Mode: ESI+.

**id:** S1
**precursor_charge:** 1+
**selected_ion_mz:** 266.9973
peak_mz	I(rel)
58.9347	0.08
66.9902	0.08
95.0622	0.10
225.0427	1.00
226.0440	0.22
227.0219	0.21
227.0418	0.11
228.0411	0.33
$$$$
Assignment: Likely siloxane background ion. The spectrum may be mixed. Observed at 1.9 min.

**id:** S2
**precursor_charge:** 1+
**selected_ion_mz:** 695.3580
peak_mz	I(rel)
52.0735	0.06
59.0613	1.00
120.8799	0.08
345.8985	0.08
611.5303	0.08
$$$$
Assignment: Tentative composition C35H57N2O8P2+. Another ion of the same compound would help confirm this. Observed at 1.8 min.
Peak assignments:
- 59.0613 C2H7N2+

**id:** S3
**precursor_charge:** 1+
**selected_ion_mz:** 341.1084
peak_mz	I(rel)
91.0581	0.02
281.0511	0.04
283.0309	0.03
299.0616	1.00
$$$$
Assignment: Likely siloxane background ion. Observed at 1.9 min.

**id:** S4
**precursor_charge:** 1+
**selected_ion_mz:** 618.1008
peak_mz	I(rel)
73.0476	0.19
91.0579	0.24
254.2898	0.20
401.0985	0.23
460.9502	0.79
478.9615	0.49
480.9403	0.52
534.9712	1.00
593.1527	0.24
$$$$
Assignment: Likely inorganic or metal-containing ion. Observed at 1.9 min.

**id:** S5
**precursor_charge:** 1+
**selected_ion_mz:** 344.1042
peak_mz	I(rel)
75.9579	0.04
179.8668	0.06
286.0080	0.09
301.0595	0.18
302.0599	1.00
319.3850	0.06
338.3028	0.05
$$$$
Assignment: Formula candidates: C18H19NO4P+ (score 0.12, explains 38%). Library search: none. Observed at 1.9 min.

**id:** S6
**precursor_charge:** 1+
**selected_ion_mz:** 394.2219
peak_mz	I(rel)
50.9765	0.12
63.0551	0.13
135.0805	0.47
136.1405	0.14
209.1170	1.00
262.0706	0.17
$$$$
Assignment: Tentative composition C21H32NO6+. Observed at 1.9 min.

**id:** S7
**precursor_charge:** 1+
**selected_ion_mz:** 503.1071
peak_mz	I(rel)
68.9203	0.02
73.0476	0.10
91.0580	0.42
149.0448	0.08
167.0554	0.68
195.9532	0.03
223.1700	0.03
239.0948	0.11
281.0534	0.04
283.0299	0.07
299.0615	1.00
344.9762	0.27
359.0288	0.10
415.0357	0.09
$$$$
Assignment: Likely siloxane background ion. Observed at 1.8 min.

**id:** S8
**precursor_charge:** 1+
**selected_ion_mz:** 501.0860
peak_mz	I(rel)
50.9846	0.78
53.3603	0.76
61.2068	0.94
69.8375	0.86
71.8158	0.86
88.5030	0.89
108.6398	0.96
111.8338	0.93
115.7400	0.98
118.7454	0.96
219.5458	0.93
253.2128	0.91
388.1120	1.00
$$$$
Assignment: Composition C23H21F3KN2O3S+; not identified further. Another ion of the same compound would help confirm this. Much of the strong signal is not assigned to this ion. Observed at 1.9 min.

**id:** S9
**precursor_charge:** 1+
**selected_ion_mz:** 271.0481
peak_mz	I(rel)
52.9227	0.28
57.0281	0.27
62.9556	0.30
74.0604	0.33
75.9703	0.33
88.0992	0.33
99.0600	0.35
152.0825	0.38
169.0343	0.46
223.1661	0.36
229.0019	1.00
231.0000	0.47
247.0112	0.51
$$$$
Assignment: Tentative composition C11H12ClN2O4+. Another ion of the same compound would help confirm this. Much of the strong signal is not assigned to this ion. Observed at 1.9 min.

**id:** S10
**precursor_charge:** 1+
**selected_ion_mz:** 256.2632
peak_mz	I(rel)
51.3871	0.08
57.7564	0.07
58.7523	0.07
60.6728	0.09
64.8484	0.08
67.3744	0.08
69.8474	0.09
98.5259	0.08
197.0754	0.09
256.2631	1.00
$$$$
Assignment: Tentative composition C16H34NO+. A better scan would help confirm this. Observed at 1.8 min.

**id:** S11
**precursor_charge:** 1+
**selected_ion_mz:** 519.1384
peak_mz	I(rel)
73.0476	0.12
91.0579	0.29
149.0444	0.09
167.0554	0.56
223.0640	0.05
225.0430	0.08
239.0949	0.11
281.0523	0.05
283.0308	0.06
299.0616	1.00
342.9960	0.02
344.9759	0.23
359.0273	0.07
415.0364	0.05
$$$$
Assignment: Likely siloxane background ion. Observed at 1.8 min.

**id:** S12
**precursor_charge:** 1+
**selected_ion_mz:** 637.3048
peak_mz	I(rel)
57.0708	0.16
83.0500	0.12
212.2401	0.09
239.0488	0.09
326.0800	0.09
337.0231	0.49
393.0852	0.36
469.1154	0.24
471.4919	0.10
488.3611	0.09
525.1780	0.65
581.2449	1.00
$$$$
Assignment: Tentative composition C33H51O8P2+. Another ion of the same compound would help confirm this. Observed at 1.8 min.

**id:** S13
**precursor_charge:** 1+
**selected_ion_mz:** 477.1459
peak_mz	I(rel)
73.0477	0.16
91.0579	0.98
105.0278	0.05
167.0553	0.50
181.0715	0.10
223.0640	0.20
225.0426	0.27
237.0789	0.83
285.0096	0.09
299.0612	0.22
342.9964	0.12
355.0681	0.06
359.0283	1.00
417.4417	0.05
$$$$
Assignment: Likely siloxane background ion. Observed at 1.9 min.

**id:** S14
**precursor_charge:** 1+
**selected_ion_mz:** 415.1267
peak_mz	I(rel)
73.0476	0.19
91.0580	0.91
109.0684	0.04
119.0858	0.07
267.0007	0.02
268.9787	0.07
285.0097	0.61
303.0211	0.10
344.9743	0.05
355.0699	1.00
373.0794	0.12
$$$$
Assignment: Likely siloxane background ion. Observed at 1.8 min.

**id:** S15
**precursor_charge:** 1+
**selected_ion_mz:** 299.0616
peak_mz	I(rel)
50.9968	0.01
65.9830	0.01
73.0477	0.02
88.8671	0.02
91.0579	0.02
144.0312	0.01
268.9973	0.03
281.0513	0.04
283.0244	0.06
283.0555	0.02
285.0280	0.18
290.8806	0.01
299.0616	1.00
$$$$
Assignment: Likely metal adduct ion. Observed at 1.8 min.

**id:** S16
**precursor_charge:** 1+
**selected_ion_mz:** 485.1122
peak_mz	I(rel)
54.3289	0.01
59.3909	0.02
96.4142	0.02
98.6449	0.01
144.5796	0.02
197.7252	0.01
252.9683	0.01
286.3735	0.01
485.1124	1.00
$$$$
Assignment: Composition C23H21F3N2NaO3S+; not identified further. Another ion of the same compound would help confirm this. Observed at 1.9 min.

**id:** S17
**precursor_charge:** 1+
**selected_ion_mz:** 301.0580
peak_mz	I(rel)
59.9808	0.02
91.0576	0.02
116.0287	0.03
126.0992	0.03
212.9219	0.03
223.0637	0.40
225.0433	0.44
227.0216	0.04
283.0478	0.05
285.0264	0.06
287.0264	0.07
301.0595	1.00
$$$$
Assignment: Likely siloxane background ion. Observed at 1.8 min.

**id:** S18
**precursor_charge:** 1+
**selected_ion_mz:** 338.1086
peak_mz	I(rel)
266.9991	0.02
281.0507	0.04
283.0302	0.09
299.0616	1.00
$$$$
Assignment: Likely siloxane background ion. Observed at 1.9 min.

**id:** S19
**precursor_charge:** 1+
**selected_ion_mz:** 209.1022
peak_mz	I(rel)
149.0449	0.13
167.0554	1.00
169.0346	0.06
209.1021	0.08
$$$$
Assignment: Tentative composition C8H17O6+. Observed at 1.9 min.
Ranked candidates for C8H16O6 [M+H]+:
- propan-2-yl (2S,3R,4R)-2,3,4,5-tetrahydroxypentanoate, CC(C)OC(=O)C(O)C(O)C(O)CO (0.19)
- none of these (0.81)
Peak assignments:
- 149.0449 C5H9O5+ (C3H8O lost)
- 167.0554 C5H11O6+ (C3H6 lost)
- 209.1021 C8H17O6+ precursor

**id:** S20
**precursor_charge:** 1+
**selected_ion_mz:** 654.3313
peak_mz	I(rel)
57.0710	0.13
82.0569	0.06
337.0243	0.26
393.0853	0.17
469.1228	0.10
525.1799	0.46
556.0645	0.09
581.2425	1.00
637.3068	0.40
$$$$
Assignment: Tentatively CC(C)(C)c1ccc(OP2(=O)OCC3(CO2)COP(=O)(Oc2ccc(C(C)(C)C)cc2C(C)(C)C)OC3)c(C(C)(C)C)c1 (C33H50O8P2, [M+NH4]+). Class: Organic phosphoric acids and derivatives. Observed at 1.8 min.
Ranked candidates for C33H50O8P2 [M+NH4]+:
- CC(C)(C)c1ccc(OP2(=O)OCC3(CO2)COP(=O)(Oc2ccc(C(C)(C)C)cc2C(C)(C)C)OC3)c(C(C)(C)C)c1 (0.65)
- none of these (0.35)
Peak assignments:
- 57.0710 C4H9+
- 337.0243 C11H15O8P2+
- 525.1799 C25H35O8P2+
- 581.2425 C29H43O8P2+ (C4H11N lost)
- 637.3068 C33H51O8P2+ (NH3 lost)

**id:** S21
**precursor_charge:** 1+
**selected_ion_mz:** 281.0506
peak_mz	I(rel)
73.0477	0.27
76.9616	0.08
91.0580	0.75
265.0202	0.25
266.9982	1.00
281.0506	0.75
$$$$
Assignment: Likely siloxane background ion. Observed at 1.9 min.

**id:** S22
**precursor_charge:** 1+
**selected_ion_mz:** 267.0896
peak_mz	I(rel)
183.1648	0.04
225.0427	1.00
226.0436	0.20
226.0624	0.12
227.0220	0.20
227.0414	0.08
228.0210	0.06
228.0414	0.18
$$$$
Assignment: Likely siloxane background ion. The spectrum may be mixed. Observed at 1.9 min.

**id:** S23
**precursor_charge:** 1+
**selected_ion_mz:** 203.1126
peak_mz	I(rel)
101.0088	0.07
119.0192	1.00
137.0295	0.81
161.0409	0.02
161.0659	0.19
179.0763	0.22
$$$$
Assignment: Probably not a sample metabolite as such: magnesium adduct ion, MgC8H19O4+. Observed at 1.9 min.

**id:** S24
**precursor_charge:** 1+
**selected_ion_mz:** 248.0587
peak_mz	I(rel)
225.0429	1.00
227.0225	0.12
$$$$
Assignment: Likely siloxane background ion. Observed at 1.8 min.

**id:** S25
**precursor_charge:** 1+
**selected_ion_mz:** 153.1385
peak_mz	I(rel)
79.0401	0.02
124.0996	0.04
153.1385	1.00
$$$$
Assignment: Composition C9H17N2+; not identified further. A better scan would help confirm this. Observed at 1.8 min.

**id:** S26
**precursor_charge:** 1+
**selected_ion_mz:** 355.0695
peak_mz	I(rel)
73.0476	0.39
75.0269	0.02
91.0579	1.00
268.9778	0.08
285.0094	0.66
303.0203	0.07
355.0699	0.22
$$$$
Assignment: Likely siloxane background ion. Observed at 1.9 min.

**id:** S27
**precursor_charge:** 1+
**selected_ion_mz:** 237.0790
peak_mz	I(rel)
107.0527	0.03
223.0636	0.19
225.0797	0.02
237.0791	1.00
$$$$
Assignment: Likely siloxane background ion. Observed at 1.9 min.

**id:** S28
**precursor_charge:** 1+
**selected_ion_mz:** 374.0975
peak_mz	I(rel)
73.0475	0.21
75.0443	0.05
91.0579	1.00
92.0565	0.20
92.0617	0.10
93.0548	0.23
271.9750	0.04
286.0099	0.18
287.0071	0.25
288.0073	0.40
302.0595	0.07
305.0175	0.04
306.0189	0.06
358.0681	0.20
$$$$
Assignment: Formula candidates: C15H18F2N3O4S+ (score 0.55, explains 57%). Top candidate: [M+H]+ of C15H17F2N3O4S. Assuming C15H18F2N3O4S+: main product ions: 358.0681 C14H14F2N3O4S+, 286.0099 C10H6F2N3O3S+, 93.0548 C3H9O3+, 91.0579 C4H11S+, 75.0443 C3H7O2+. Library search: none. Observed at 1.9 min.

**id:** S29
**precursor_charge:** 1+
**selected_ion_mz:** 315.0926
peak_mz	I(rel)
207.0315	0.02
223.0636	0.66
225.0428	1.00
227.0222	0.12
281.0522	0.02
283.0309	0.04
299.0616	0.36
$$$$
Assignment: Likely siloxane background ion. Observed at 1.8 min.

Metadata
Species: Homo sapiens
Instrument: Thermo Scientific Q Exactive Orbitrap
Method: lipidomics positive mode
Time: run-in start (before transplantation)
Clinical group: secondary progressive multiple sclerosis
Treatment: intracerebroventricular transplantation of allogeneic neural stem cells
Material: cerebrospinal fluid
Sample metadata: time group: START
Title: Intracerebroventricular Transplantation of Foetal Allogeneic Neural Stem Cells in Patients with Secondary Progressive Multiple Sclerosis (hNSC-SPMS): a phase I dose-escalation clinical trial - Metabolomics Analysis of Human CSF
